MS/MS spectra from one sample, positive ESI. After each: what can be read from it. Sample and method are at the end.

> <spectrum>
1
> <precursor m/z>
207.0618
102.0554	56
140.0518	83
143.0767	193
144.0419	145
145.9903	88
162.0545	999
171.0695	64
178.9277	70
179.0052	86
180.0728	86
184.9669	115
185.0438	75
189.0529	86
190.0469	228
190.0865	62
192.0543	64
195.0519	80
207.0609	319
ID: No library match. No confident formula. Small ions: 102.0554 C4H8NO2+. Retention time: 43 s.

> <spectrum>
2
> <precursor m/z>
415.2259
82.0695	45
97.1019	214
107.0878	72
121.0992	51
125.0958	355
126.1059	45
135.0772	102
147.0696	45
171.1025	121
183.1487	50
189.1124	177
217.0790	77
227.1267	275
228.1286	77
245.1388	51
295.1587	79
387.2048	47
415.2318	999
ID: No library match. No confident formula. Small ions: 97.1019 C7H13+. Retention time: 251 s.

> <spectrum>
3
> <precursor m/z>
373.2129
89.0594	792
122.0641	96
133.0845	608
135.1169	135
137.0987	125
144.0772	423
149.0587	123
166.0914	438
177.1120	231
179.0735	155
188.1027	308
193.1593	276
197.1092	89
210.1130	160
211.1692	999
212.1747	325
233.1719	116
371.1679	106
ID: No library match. No confident formula. Small ions: 135.1169 C10H15+, 89.0594 C4H9O2+. Possible markers: 89.0594 (polyethylene glycol unit). Retention time: 180 s.

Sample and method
Sample origin: Homo sapiens
Instrument: maXis
Sample metadata: material: feces
Study: Danone fermentation study
Tags: fecal, fermentation, fermented foods
